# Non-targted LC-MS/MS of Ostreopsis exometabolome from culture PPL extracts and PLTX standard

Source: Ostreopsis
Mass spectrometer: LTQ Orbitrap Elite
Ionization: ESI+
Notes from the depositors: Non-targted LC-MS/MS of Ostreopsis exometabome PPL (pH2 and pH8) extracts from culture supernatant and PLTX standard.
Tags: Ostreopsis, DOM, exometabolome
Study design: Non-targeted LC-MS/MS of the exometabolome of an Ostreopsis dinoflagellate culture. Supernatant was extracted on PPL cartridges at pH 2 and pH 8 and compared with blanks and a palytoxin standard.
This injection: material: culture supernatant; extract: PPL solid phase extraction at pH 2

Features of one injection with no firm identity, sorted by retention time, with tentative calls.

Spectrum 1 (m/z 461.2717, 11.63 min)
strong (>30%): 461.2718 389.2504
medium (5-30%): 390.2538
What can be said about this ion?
Likely formula C21H42O9 ([M+Na]+, ion C21H42NaO9+). Confidence 0.78.
Possible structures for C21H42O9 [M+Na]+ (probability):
  CC(O)COC(C)COC(C)COC(C)COC(C)COC(C)COCCC(=O)O: 0.24
  CC(O)COC(C)COC(C)COC(C)COC(C)COC(C)COC(C)C(=O)O (in silico): 0.11
  none of these: 0.65
Fragment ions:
  461.2718: C21H42NaO9+ precursor
  389.2504: C18H38NaO7+ loss of C3H4O2

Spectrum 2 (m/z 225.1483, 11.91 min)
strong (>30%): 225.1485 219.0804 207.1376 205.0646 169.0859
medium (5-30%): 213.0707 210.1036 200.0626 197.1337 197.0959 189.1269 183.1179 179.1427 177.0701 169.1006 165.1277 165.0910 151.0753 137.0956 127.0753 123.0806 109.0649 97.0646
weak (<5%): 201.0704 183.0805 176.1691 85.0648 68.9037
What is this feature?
Likely formula C13H20O3 ([M+H]+, ion C13H21O3+). Confidence 0.78.
Fragment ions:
  225.1485: C13H21O3+ precursor
  207.1376: C13H19O2+ loss of H2O
  189.1269: C13H17O+ loss of 2 H2O
  179.1427: C12H19O+ loss of CH2O2
  169.0859: C9H13O3+ loss of C4H8
  165.1277: C11H17O+ loss of C2H4O2
  165.0910: C10H13O2+ loss of C3H8O
  151.0753: C9H11O2+ loss of C4H10O
  137.0956: C9H13O+ loss of C4H8O2
  127.0753: C7H11O2+ loss of C6H10O
  123.0806: C8H11O+
  109.0649: C7H9O+
  97.0646: C6H9O+
  85.0648: C5H9O+

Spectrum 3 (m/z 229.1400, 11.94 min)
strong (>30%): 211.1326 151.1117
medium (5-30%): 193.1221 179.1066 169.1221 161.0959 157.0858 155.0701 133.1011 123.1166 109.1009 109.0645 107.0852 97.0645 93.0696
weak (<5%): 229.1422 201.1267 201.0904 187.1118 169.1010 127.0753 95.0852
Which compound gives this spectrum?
Small ions: 155.0701 C8H11O3+.

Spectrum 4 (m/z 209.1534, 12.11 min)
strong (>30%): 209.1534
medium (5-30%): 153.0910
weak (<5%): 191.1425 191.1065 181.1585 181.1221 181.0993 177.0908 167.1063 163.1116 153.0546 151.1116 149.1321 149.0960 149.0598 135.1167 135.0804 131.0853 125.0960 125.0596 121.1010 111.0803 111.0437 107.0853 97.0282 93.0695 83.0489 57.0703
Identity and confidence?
Likely formula C13H20O2 ([M+H]+, ion C13H21O2+). Confidence 0.84.
Fragment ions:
  209.1534: C13H21O2+ precursor
  191.1425: C13H19O+ loss of H2O
  181.1585: C12H21O+ loss of CO
  181.1221: C11H17O2+ loss of C2H4
  167.1063: C10H15O2+ loss of C3H6
  163.1116: C11H15O+ loss of C2H6O
  153.0910: C9H13O2+ loss of C4H8
  151.1116: C10H15O+ loss of C3H6O
  149.1321: C11H17+ loss of C2H4O2
  149.0960: C10H13O+ loss of C3H8O
  135.1167: C10H15+ loss of C3H6O2
  135.0804: C9H11O+ loss of C4H10O
  131.0853: C10H11+ loss of C3H10O2
  125.0960: C8H13O+ loss of C5H8O
  125.0596: C7H9O2+ loss of C6H12
  121.1010: C9H13+ loss of C4H8O2
  111.0803: C7H11O+ loss of C6H10O
  111.0437: C6H7O2+ loss of C7H14
  107.0853: C8H11+
  97.0282: C5H5O2+
  93.0695: C7H9+
  83.0489: C5H7O+
  57.0703: C4H9+

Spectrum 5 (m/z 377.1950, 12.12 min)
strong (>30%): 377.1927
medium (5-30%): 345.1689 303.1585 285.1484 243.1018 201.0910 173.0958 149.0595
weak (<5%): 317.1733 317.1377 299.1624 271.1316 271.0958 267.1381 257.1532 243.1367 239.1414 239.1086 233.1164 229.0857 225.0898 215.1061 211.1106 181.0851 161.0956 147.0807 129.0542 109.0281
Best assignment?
Formula candidates: C21H29O6+, score 0.53. Top candidate: [M+H]+ of C21H28O6. Assuming C21H29O6+: fragment formulas: 345.1689 C20H25O5+, 317.1733 C19H25O4+, 317.1377 C18H21O5+, 303.1585 C18H23O4+, 285.1484 C18H21O3+, 271.1316 C17H19O3+, 267.1381 C18H19O2+, 257.1532 C17H21O2+, 243.1367 C16H19O2+, 243.1018 C15H15O3+, 233.1164 C14H17O3+, 229.0857 C14H13O3+, 215.1061 C14H15O2+, 211.1106 C15H15O+, 201.0910 C13H13O2+, 181.0851 C10H13O3+, 173.0958 C12H13O+, 161.0956 C11H13O+, 149.0595 C9H9O2+, 147.0807 C10H11O+, 129.0542 C6H9O3+, 109.0281 C6H5O2+. Precursor loses CH4O to 345.1689, C2H4O2 to 317.1733.

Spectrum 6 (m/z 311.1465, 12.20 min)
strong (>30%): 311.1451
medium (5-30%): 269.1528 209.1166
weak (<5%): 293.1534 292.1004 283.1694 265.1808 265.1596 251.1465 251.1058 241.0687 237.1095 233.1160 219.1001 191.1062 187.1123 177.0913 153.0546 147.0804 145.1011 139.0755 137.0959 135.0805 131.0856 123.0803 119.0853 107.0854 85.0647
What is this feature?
Small ions: 145.1011 C11H13+, 139.0755 C8H11O2+, 137.0959 C9H13O+, 135.0805 C9H11O+, 131.0856 C10H11+, 123.0803 C8H11O+, 119.0853 C9H11+, 107.0854 C8H11+, 85.0647 C5H9O+.

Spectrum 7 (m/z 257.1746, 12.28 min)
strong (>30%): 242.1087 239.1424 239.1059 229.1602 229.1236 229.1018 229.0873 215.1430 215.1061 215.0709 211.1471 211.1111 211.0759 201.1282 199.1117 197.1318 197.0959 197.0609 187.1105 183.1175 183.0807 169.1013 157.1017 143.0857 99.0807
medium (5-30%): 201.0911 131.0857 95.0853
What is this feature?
Tentative composition C14H25O4+. The call may need more than this one scan.

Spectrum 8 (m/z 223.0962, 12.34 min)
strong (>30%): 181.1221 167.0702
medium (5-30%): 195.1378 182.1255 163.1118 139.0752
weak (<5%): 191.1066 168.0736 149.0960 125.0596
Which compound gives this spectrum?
Likely formula C12H14O4 ([M+H]+, ion C12H15O4+).

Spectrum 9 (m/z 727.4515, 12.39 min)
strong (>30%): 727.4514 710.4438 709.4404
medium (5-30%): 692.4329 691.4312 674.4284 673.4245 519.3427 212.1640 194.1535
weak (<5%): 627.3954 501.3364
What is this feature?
Likely formula C41H62N2O9 ([M+H]+, ion C41H63N2O9+). Confidence 0.75.
Fragment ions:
  727.4514: C41H63N2O9+ precursor
  709.4404: C41H61N2O8+ loss of H2O
  691.4312: C41H59N2O7+ loss of 2 H2O
  674.4284: C41H58N2O6+•
  519.3427: C29H47N2O6+
  501.3364: C34H45O3+
  212.1640: C12H22NO2+
  194.1535: C12H20NO+

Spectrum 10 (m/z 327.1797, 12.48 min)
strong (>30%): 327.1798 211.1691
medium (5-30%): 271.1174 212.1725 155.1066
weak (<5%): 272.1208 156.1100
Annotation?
Likely formula C17H26O6 ([M+H]+, ion C17H27O6+). A better scan would help confirm this. Confidence 0.87.
Fragment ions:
  327.1798: C17H27O6+ precursor
  271.1174: C13H19O6+ loss of C4H8
  211.1691: C13H23O2+
  155.1066: C9H15O2+

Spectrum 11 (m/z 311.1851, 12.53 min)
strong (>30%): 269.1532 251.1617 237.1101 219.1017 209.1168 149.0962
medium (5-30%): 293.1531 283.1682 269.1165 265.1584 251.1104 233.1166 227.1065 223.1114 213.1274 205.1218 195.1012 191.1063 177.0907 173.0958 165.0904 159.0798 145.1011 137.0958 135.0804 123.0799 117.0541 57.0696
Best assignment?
Tentative composition C17H27O5+. Confidence 0.82.
Fragment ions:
  233.1166: C14H17O3+ loss of C3H10O2
  227.1065: C15H15O2+ loss of C2H12O3
  223.1114: C16H15O+ loss of CH12O4
  213.1274: C15H17O+ loss of C2H10O4
  209.1168: C12H17O3+
  205.1218: C13H17O2+
  195.1012: C11H15O3+
  191.1063: C12H15O2+
  177.0907: C11H13O2+
  165.0904: C10H13O2+
  159.0798: C11H11O+
  149.0962: C10H13O+
  145.1011: C11H13+
  137.0958: C9H13O+
  135.0804: C9H11O+
  123.0799: C8H11O+
  117.0541: C5H9O3+
  57.0696: C4H9+

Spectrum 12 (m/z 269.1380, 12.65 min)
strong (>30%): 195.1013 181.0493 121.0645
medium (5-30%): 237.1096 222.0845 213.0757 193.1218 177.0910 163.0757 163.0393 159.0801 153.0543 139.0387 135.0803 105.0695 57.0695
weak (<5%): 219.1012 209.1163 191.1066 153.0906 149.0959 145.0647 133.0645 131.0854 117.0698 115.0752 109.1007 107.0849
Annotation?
Tentative composition C14H21O5+. The call may need more than this one scan. Confidence 0.78.
Fragment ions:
  219.1012: C13H15O3+ loss of CH6O2
  213.0757: C10H13O5+ loss of C4H8
  209.1163: C12H17O3+ loss of C2H4O2
  195.1013: C11H15O3+ loss of C3H6O2
  193.1218: C12H17O2+ loss of C2H4O3
  191.1066: C12H15O2+ loss of C2H6O3
  181.0493: C9H9O4+ loss of C5H12O
  177.0910: C11H13O2+ loss of C3H8O3
  163.0757: C10H11O2+
  159.0801: C11H11O+
  153.0543: C8H9O3+
  149.0959: C10H13O+
  145.0647: C10H9O+
  139.0387: C7H7O3+
  135.0803: C9H11O+
  133.0645: C9H9O+
  121.0645: C8H9O+
  117.0698: C9H9+
  115.0752: C6H11O2+
  109.1007: C8H13+
  107.0849: C8H11+
  105.0695: C8H9+
  57.0695: C4H9+

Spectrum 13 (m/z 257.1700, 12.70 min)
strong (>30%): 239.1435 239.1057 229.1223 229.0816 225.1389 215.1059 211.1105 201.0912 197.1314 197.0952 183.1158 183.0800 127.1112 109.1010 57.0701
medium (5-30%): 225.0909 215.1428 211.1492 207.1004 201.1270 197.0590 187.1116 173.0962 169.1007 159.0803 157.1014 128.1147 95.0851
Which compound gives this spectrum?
Small ions: 109.1010 C8H13+, 57.0701 C4H9+.

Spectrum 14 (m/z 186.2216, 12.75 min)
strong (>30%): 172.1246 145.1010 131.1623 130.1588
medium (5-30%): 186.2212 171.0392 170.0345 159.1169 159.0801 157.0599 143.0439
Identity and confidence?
Ion formula C12H28N+; adduct and structure open. Some main peaks are unassigned, so the spectrum may be mixed.

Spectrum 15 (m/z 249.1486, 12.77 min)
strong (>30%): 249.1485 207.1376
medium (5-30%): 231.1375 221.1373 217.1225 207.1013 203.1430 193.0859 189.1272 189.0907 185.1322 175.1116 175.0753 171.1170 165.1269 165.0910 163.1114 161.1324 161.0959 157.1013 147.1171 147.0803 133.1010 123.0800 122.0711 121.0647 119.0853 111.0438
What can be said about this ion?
Ion formula C15H21O3+; adduct and structure open. A better scan would help confirm this. Confidence 0.95.
Fragment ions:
  249.1485: C15H21O3+ precursor
  231.1375: C15H19O2+ loss of H2O
  217.1225: C14H17O2+ loss of CH4O
  207.1376: C13H19O2+ loss of C2H2O
  207.1013: C12H15O3+ loss of C3H6
  203.1430: C14H19O+ loss of CH2O2
  193.0859: C11H13O3+ loss of C4H8
  189.1272: C13H17O+ loss of C2H4O2
  189.0907: C12H13O2+ loss of C3H8O
  185.1322: C14H17+ loss of CH2O2 + H2O
  175.1116: C12H15O+ loss of C3H6O2
  175.0753: C11H11O2+ loss of C4H10O
  171.1170: C13H15+ loss of C2H6O3
  165.1269: C11H17O+ loss of C4H4O2
  165.0910: C10H13O2+ loss of C5H8O
  163.1114: C11H15O+ loss of C4H6O2
  161.1324: C12H17+ loss of C3H4O3
  161.0959: C11H13O+ loss of C4H8O2
  157.1013: C12H13+ loss of C3H8O3
  147.1171: C11H15+
  147.0803: C10H11O+
  133.1010: C10H13+
  123.0800: C8H11O+
  121.0647: C8H9O+
  119.0853: C9H11+
  111.0438: C6H7O2+

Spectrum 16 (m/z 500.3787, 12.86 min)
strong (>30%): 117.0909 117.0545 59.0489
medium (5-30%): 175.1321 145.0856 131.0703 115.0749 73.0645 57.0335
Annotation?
Likely PPG (8), CC(O)COC(C)COC(C)COC(C)COC(C)COC(C)COC(C)COC(C)CO (C24H50O9, [M+NH4]+). Class: Organooxygen compounds. Confidence 0.75.
Possible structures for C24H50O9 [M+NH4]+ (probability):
  PPG (8), CC(O)COC(C)COC(C)COC(C)COC(C)COC(C)COC(C)COC(C)CO: 0.75
  CC(O)COCC(C)OC(C)(C)OC(C)COCC(C)OC(C)(C)OC(C)COCC(C)O: 0.05
  none of these: 0.20
Fragment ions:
  175.1321: C9H19O3+
  145.0856: C7H13O3+
  131.0703: C6H11O3+
  117.0909: C6H13O2+
  117.0545: C5H9O3+
  115.0749: C6H11O2+
  73.0645: C4H9O+
  59.0489: C3H7O+
  57.0335: C3H5O+

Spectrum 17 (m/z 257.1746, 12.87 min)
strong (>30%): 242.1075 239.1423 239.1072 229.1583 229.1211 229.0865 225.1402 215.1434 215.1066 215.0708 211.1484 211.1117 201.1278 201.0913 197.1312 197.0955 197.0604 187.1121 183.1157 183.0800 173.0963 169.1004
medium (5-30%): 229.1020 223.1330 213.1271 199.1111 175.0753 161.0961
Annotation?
Tentative composition C14H25O4+. This ion alone may not settle the call.

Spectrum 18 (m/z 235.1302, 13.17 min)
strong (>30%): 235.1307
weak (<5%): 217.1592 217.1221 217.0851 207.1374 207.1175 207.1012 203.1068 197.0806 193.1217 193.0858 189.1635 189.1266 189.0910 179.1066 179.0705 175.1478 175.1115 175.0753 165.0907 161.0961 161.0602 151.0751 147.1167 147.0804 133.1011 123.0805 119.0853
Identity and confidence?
Tentative composition C12H20NaO3+. The call may need more than this one scan.

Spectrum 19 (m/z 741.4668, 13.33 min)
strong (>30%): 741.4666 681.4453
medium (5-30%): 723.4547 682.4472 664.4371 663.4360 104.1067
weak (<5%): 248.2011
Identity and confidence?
Precursor loses H2O to 723.4547, C2H4O2 to 681.4453. Small ions: 104.1067 C5H14NO+.
